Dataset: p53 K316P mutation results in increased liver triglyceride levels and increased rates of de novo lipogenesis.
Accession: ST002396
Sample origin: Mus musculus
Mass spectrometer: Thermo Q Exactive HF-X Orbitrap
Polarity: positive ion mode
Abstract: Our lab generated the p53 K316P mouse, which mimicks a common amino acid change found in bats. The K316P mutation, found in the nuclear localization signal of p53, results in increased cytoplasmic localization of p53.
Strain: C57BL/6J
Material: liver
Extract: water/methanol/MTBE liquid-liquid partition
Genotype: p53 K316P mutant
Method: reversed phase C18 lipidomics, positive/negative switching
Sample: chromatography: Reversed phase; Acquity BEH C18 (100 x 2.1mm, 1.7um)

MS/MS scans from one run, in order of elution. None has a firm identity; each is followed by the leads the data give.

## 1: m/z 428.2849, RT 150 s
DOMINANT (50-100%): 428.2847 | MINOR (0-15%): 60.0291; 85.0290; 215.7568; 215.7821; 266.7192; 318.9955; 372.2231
Mass differences fit C4H8 to 372.2231. Small ions: 85.0290 C4H5O2+.

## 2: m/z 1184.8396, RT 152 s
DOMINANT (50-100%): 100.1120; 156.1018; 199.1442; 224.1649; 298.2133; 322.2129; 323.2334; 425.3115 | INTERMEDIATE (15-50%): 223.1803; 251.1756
[M+H]+ of C62H109N11O11; a weak lead is CC=CCC(C)C=C1C(=O)NC(CC)C(=O)N(C)CC(=O)N(C)C(CC(C)C)C(=O)NC(C(C)C)C(=O)N(C)C(CC(C)C)C(=O)NC(C)C(=O)NC(C)C(=O)N(C)C(CC(C)C)C(=O)N(C)C(CC(C)C)C(=O)N(C)C(C(C)C)C(=O)N1C or something close to it.
Fragment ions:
- 100.1120 = C6H14N+
- 156.1018 = C8H14NO2+
- 199.1442 = C10H19N2O2+
- 223.1803 = C11H21N5+•
- 224.1649 = C13H22NO2+
- 251.1756 = C14H23N2O2+
- 298.2133 = C15H28N3O3+
- 322.2129 = C17H28N3O3+
- 323.2334 = C18H31N2O3+
Possible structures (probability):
- CC=CCC(C)C=C1C(=O)NC(CC)C(=O)N(C)CC(=O)N(C)C(CC(C)C)C(=O)NC(C(C)C)C(=O)N(C)C(CC(C)C)C(=O)NC(C)C(=O)NC(C)C(=O)N(C)C(CC(C)C)C(=O)N(C)C(CC(C)C)C(=O)N(C)C(C(C)C)C(=O)N1C as [M+H]+, p=0.21
- CC=CCC(C)C1CC(C)C2C(=O)N(C)C1C(=O)NC(CC)C(=O)N(C)CC(=O)N(C)C(CC(C)C)C(=O)NC(C(C)C)C(=O)N(C)C(CC(C)C)C(=O)NC(C)C(=O)NC(C)C(=O)N(C)C(CC(C)C)C(=O)N(C)C(CC(C)C)C(=O)N2C as [M+H]+, p=0.05
- Isocyclosporin A, CC=CCC(C)C1OC(=O)C(C(C)C)N(C)C(=O)C(CC(C)C)N(C)C(=O)C(CC(C)C)N(C)C(=O)C(C)NC(=O)C(C)NC(=O)C(CC(C)C)N(C)C(=O)C(C(C)C)NC(=O)C(CC(C)C)N(C)C(=O)CN(C)C(=O)C(CC)NC(=O)C1NC as [M+H-H2O]+, p=0.03
- none of these, p=0.71

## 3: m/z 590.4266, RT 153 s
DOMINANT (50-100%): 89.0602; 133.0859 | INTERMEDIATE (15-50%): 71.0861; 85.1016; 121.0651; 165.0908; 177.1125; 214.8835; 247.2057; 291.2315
[M+NH4]+ of C31H56O9; a weak lead is CCCCCCCCCc1ccc(OCCOCCOCCOCCOCCOCCOCCOCCO)cc1 or something close to it.
Fragment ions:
- 71.0861 = C5H11+
- 85.1016 = C6H13+
- 121.0651 = C8H9O+
- 165.0908 = C10H13O2+
- 247.2057 = C17H27O+
Possible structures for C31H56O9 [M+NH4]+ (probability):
- CCCCCCCCCc1ccc(OCCOCCOCCOCCOCCOCCOCCOCCO)cc1, p=0.42
- CCCCCCC(C)(C)c1ccc(OCCOCCOCCOCCOCCOCCOCCOCCO)cc1, p=0.07
- CCC(C)CCC(CC)c1ccc(OCCOCCOCCOCCOCCOCCOCCOCCO)cc1, p=0.03
- none of these, p=0.48

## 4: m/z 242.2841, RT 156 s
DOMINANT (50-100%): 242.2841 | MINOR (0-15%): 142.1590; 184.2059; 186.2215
[M]+ of C16H36N, probably Tetrabutylammonium, CCCC[N+](CCCC)(CCCC)CCCC.
Fragment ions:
- 142.1590 = C9H20N+
- 184.2059 = C12H26N+
- 186.2215 = C12H28N+
- 242.2841 = C16H36N+ precursor
Possible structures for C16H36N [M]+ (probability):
- Tetrabutylammonium, CCCC[N+](CCCC)(CCCC)CCCC, p=0.87
- none of these, p=0.13

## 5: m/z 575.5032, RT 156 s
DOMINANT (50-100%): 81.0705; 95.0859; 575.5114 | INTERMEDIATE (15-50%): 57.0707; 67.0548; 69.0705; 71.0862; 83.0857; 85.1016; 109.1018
Small ions: 109.1018 C8H13+, 95.0859 C7H11+, 85.1016 C6H13+, 83.0857 C6H11+, 81.0705 C6H9+, 71.0862 C5H11+, 69.0705 C5H9+, 67.0548 C5H7+, 57.0707 C4H9+.

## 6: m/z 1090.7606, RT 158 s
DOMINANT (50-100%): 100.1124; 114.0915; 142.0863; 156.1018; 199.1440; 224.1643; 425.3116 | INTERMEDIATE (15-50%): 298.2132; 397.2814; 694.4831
Ion C55H100N11O11+, likely [M+H]+ of C55H99N11O11; structure open.
Fragment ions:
- 100.1124 = C6H14N+
- 114.0915 = C6H12NO+
- 142.0863 = C7H12NO2+
- 156.1018 = C8H14NO2+
- 199.1440 = C10H19N2O2+
- 224.1643 = C11H20N4O+•
- 298.2132 = C15H28N3O3+
Possible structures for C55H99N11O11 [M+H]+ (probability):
- CCC1NC(=O)CN(C)C(=O)C(C(C)C)N(C)C(=O)C(CC(C)C)N(C)C(=O)C(CC(C)C)N(C)C(=O)C(C)NC(=O)C(C)NC(=O)C(CC(C)C)N(C)C(=O)C(C(C)C)NC(=O)C(CC(C)C)N(C)C(=O)CN(C)C1=O, p=0.17
- none of these, p=0.83

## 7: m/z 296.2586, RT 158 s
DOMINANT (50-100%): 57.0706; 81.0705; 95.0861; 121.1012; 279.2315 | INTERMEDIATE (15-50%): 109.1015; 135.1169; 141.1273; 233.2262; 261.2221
The ion is C18H34NO2+.
Fragment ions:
- 57.0706 = C4H9+
- 81.0705 = C6H9+
- 95.0861 = C7H11+
- 109.1015 = C8H13+
- 121.1012 = C9H13+
- 135.1169 = C10H15+
- 141.1273 = C9H17O+
- 261.2221 = C18H29O+

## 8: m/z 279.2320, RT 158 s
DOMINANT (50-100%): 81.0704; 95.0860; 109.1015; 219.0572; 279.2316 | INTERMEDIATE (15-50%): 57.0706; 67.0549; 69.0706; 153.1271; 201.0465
The ion is C18H31O2+. The spectrum may be mixed.
Fragment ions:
- 57.0706 = C4H9+
- 67.0549 = C5H7+
- 69.0706 = C5H9+
- 81.0704 = C6H9+
- 95.0860 = C7H11+
- 109.1015 = C8H13+
- 153.1271 = C10H17O+
- 279.2316 = C18H31O2+ precursor

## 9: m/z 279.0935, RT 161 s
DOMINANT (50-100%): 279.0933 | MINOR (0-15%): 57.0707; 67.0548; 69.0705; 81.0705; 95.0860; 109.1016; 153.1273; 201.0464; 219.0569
The ion is C18H16OP+.

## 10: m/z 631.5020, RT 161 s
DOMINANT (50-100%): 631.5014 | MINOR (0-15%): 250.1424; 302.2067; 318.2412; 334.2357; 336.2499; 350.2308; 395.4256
Tentative composition C36H68N2NaO5+.
Fragment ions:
- 250.1424 = C12H21NNaO3+
- 318.2412 = C18H33NNaO2+
- 334.2357 = C18H33NNaO3+
- 350.2308 = C18H33NNaO4+
- 395.4256 = C27H55O+
- 631.5014 = C36H68N2NaO5+ precursor

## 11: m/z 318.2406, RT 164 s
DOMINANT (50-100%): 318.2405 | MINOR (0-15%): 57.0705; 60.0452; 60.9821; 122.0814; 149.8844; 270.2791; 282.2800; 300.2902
The ion is C18H33NNaO2+. This ion alone may not settle the call.

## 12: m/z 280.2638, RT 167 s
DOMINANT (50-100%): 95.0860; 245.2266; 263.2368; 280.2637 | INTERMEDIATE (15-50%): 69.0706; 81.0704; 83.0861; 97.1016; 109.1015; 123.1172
Ion C18H34NO+, likely [M+H]+ of C18H33NO; structure open.
Fragment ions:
- 69.0706 = C5H9+
- 81.0704 = C6H9+
- 83.0861 = C6H11+
- 95.0860 = C7H11+
- 97.1016 = C7H13+
- 109.1015 = C8H13+
- 123.1172 = C9H15+
- 245.2266 = C18H29+
- 280.2637 = C18H34NO+ precursor

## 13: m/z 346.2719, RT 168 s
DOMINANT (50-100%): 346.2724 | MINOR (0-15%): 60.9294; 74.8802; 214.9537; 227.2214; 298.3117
The ion is C20H37NNaO2+. This ion alone may not settle the call.

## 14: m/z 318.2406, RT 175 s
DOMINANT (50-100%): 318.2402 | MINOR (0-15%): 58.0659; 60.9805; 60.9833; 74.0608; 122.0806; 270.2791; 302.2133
The ion is C18H33NNaO2+. This ion alone may not settle the call.

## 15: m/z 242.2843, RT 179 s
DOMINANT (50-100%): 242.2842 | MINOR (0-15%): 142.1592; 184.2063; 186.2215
[M]+ of C16H36N, probably Tetrabutylammonium, CCCC[N+](CCCC)(CCCC)CCCC. Class: Organonitrogen compounds.
Fragment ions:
- 142.1592 = C9H20N+
- 184.2063 = C12H26N+
- 186.2215 = C12H28N+
- 242.2842 = C16H36N+ precursor
Possible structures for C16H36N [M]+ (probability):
- Tetrabutylammonium, CCCC[N+](CCCC)(CCCC)CCCC, p=0.87
- none of these, p=0.13

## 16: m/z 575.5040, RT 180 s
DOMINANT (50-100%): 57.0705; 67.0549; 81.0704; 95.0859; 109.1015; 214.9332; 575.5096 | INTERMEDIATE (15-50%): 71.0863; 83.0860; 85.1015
Small ions: 109.1015 C8H13+, 95.0859 C7H11+, 85.1015 C6H13+, 83.0860 C6H11+, 81.0704 C6H9+, 71.0863 C5H11+, 67.0549 C5H7+, 57.0705 C4H9+.

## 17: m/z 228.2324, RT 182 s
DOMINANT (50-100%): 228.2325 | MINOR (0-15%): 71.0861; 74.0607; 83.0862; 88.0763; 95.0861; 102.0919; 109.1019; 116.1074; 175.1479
[M+H]+ of C14H29NO; probably Tetradecanamide, CCCCCCCCCCCCCC(N)=O or a near isomer.
Fragment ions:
- 71.0861 = C5H11+
- 74.0607 = C3H8NO+
- 83.0862 = C6H11+
- 88.0763 = C4H10NO+
- 95.0861 = C7H11+
- 102.0919 = C5H12NO+
- 109.1019 = C8H13+
- 116.1074 = C6H14NO+
- 228.2325 = C14H30NO+ precursor
Possible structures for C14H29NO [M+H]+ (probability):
- Tetradecanamide, CCCCCCCCCCCCCC(N)=O, p=0.77
- none of these, p=0.23

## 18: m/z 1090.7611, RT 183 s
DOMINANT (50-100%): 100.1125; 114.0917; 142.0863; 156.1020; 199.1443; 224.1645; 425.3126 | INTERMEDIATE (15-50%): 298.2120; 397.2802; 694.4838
Ion C55H100N11O11+, likely [M+H]+ of C55H99N11O11; structure open.
Fragment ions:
- 100.1125 = C6H14N+
- 114.0917 = C6H12NO+
- 142.0863 = C7H12NO2+
- 156.1020 = C8H14NO2+
- 199.1443 = C10H19N2O2+
- 224.1645 = C13H22NO2+
Possible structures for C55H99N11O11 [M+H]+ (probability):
- CCC1NC(=O)CN(C)C(=O)C(C(C)C)N(C)C(=O)C(CC(C)C)N(C)C(=O)C(CC(C)C)N(C)C(=O)C(C)NC(=O)C(C)NC(=O)C(CC(C)C)N(C)C(=O)C(C(C)C)NC(=O)C(CC(C)C)N(C)C(=O)CN(C)C1=O, p=0.17
- none of these, p=0.83

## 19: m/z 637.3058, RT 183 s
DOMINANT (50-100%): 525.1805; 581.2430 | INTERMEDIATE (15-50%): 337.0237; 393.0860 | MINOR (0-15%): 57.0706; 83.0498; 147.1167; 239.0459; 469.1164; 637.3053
Tentatively CC(C)(C)c1ccc(OP2(=O)OCC3(CO2)COP(=O)(Oc2ccc(C(C)(C)C)cc2C(C)(C)C)OC3)c(C(C)(C)C)c1 (C33H50O8P2, [M+H]+).
Fragment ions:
- 57.0706 = C4H9+
- 83.0498 = C5H7O+
- 147.1167 = C11H15+
- 239.0459 = C4H17O7P2+
- 337.0237 = C11H15O8P2+
- 525.1805 = C25H35O8P2+
- 581.2430 = C29H43O8P2+
- 637.3053 = C33H51O8P2+ precursor
Possible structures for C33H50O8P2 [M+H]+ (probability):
- CC(C)(C)c1ccc(OP2(=O)OCC3(CO2)COP(=O)(Oc2ccc(C(C)(C)C)cc2C(C)(C)C)OC3)c(C(C)(C)C)c1, p=0.65
- none of these, p=0.35

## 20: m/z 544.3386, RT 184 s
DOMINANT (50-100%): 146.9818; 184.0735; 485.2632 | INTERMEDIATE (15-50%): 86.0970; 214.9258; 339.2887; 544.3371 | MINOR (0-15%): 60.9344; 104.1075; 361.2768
Likely the lipid LPC 18:1 (C26H52NO7P, [M+Na]+).
Fragment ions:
- 86.0970 = C5H12N+
- 104.1075 = C5H14NO+
- 146.9818 = C2H5NaO4P+
- 339.2887 = C19H40NaO3+
- 544.3371 = C26H52NNaO7P+ precursor

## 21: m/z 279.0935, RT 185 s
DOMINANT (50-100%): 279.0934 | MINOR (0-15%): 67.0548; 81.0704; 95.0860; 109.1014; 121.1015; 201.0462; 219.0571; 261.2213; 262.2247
The ion is C18H16OP+.

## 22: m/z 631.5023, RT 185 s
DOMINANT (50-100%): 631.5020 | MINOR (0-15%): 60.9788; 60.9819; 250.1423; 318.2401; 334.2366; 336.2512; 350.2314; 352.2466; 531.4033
Tentative composition C36H68N2NaO5+.
Fragment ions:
- 250.1423 = C12H21NNaO3+
- 334.2366 = C18H33NNaO3+
- 336.2512 = C18H35NNaO3+
- 350.2314 = C18H33NNaO4+
- 352.2466 = C18H35NNaO4+
- 531.4033 = C31H56NaO5+
- 631.5020 = C36H68N2NaO5+ precursor

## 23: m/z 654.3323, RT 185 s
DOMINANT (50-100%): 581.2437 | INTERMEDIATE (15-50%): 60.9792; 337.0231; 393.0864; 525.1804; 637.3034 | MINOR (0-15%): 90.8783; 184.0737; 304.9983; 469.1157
Tentative composition C33H54NO8P2+. This ion alone may not settle the call.
Fragment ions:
- 184.0737 = C5H15NO4P+
- 304.9983 = C10H11O7P2+
- 393.0864 = C15H23O8P2+
- 525.1804 = C25H35O8P2+
- 581.2437 = C29H43O8P2+

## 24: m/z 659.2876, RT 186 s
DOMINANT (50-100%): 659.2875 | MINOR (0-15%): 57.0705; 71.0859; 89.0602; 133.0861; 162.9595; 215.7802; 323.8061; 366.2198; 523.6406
Tentative composition C33H50NaO8P2+. This ion alone may not settle the call.
Fragment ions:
- 57.0705 = C4H9+
- 71.0859 = C5H11+
- 366.2198 = C24H30O3+•
- 659.2875 = C33H50NaO8P2+ precursor

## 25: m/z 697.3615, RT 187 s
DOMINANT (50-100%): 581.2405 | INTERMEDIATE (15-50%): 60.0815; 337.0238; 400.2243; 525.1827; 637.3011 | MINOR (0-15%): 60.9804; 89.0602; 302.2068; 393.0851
Small ions: 89.0602 C4H9O2+, 60.0815 C3H10N+.

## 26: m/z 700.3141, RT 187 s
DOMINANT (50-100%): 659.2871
Formula candidates: C40H46NO10+ 0.09.

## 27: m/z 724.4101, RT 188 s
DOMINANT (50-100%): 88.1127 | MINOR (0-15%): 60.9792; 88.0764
Small ions: 88.1127 C5H14N+, 88.0764 C4H10NO+. Formula candidates: C34H62NO15+ 0.18.

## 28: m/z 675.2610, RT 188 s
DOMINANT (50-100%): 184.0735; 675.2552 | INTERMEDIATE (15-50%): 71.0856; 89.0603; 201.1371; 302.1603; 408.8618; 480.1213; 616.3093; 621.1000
Small ions: 89.0603 C4H9O2+, 71.0856 C5H11+. Often a marker: 89.0603 (polyethylene glycol unit); isomers are possible.

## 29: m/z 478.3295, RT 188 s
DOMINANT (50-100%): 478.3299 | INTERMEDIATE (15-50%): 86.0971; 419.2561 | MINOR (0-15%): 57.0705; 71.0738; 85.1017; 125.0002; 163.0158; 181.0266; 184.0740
Likely the lipid LPC 16:0 (C24H50NO7P, [M+H-H2O]+).
Fragment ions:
- 57.0705 = C4H9+
- 85.1017 = C6H13+
- 86.0971 = C5H12N+
- 125.0002 = C2H6O4P+
- 163.0158 = C5H8O4P+
- 181.0266 = C5H10O5P+
- 184.0740 = C5H15NO4P+
- 419.2561 = C21H40O6P+
- 478.3299 = C24H49NO6P+ precursor

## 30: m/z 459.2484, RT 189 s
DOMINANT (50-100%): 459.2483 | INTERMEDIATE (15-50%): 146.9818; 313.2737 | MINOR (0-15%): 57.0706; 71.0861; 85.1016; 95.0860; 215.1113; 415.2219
Tentative composition C21H41NaO7P+.
Fragment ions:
- 57.0706 = C4H9+
- 71.0861 = C5H11+
- 85.1016 = C6H13+
- 95.0860 = C7H11+
- 146.9818 = C2H5NaO4P+
- 313.2737 = C19H37O3+
- 415.2219 = C19H37NaO6P+
- 459.2483 = C21H41NaO7P+ precursor
Possible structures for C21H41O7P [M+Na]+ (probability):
- CCCCCCCCCCCCCCCC(=O)OCC(O)COP1(=O)OCCO1 (in silico), p=0.12
- none of these, p=0.88
